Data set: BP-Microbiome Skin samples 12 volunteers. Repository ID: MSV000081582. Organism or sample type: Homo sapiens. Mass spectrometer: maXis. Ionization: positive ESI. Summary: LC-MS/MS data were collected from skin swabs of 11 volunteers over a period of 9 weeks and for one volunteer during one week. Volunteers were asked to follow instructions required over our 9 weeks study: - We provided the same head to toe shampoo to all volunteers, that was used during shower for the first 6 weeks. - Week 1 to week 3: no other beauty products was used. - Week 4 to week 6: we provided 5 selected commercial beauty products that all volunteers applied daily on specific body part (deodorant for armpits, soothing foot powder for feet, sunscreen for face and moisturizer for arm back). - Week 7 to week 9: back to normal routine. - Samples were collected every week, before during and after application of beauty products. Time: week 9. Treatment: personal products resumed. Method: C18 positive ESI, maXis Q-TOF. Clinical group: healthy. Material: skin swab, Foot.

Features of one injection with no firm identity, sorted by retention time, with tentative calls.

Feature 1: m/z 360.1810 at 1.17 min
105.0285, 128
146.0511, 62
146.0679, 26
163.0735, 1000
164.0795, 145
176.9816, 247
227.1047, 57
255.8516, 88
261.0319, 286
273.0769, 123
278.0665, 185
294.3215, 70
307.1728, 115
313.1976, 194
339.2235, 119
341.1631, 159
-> Best ion formula, uncertain: C20H26NO5+. This scan alone may not settle the call. Much of the strong signal is not assigned to this ion.

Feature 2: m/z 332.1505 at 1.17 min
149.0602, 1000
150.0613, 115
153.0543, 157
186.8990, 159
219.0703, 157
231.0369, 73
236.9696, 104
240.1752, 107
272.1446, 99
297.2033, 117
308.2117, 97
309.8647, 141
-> Best ion formula, uncertain: C18H22NO5+.
Peak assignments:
  153.0543: C8H9O3+
  149.0602: C9H9O2+

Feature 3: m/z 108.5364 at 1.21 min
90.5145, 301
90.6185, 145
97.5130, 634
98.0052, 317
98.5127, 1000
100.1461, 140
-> Reads as inorganic or metal-containing ion. This scan alone may not settle the call.

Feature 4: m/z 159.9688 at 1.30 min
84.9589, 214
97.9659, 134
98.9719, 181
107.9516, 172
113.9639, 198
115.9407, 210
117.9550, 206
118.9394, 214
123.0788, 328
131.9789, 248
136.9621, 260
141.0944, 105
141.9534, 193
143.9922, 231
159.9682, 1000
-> Best ion formula, uncertain: C4H2NO4S+. This scan alone may not settle the call. Much of the strong signal is not assigned to this ion.

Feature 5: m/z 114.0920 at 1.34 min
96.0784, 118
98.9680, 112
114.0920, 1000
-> Ion formula C6H12NO+; adduct and structure open. This scan alone may not settle the call.

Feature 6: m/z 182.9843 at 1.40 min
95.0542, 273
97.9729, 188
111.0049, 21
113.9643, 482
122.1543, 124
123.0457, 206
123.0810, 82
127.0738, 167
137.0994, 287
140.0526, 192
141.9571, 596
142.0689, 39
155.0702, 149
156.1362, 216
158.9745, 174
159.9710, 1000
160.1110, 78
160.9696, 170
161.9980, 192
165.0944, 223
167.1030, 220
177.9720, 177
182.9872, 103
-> Reads as inorganic or metal-containing ion. This scan alone may not settle the call.

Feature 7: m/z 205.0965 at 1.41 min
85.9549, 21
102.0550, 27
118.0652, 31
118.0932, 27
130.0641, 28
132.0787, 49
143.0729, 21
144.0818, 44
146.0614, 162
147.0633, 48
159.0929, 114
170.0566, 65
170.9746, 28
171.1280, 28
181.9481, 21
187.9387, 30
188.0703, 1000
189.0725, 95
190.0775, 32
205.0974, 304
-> Likely Tryptophan, NC(Cc1c[nH]c2ccccc12)C(=O)O (C11H12N2O2, [M+H]+).
Chance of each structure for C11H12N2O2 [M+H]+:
  0.82 Tryptophan, NC(Cc1c[nH]c2ccccc12)C(=O)O
  0.18 other
Peak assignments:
  205.0974: C11H13N2O2+ precursor
  188.0703: C11H10NO2+
  159.0929: C10H11N2+ tryptophan immonium
  146.0614: C9H8NO+
  144.0818: C10H10N+

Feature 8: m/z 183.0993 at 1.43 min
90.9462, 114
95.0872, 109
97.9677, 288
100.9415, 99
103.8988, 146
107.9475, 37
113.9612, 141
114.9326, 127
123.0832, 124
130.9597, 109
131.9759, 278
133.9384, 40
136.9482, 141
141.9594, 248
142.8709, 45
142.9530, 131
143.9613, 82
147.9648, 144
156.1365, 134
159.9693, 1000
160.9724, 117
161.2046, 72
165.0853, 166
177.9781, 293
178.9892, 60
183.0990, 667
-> Reads as inorganic or metal-containing ion. This scan alone may not settle the call.

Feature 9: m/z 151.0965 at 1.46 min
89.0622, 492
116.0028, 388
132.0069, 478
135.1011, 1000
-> Ion formula C6H15O4+; adduct and structure open.

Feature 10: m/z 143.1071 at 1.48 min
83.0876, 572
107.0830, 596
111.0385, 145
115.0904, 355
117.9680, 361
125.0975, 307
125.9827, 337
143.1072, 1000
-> Best ion formula, uncertain: C8H15O2+.

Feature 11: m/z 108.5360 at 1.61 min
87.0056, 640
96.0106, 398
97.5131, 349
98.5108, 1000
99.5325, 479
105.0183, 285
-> Reads as inorganic or metal-containing ion. This scan alone may not settle the call.

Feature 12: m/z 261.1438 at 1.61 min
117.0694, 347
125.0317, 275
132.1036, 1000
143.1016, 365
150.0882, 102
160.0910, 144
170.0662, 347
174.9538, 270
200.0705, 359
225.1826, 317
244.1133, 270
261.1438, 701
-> Ion formula C11H21N2O5+; adduct and structure open. This scan alone may not settle the call. Much of the strong signal is not assigned to this ion.

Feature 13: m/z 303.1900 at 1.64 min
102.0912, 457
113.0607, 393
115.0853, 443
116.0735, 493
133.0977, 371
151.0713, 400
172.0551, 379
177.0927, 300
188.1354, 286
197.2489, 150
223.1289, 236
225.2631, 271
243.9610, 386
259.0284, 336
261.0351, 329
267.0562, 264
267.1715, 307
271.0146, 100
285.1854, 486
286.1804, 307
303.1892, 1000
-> By mass alone: 115.0853 C5H11N2O+, 113.0607 C6H9O2+. No formula scored well. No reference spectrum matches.

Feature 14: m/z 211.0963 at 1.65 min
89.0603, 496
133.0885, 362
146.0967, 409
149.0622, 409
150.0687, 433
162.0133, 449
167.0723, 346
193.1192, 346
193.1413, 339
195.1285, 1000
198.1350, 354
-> Ion formula C11H15O4+; adduct and structure open. This scan alone may not settle the call. Much of the strong signal is not assigned to this ion.

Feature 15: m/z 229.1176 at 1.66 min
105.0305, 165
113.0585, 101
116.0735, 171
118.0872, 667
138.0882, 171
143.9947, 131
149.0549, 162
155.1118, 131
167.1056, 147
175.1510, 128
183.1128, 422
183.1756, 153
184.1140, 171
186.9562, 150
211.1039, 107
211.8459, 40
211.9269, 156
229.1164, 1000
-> Ion formula C10H17N2O4+; adduct and structure open. This scan alone may not settle the call.
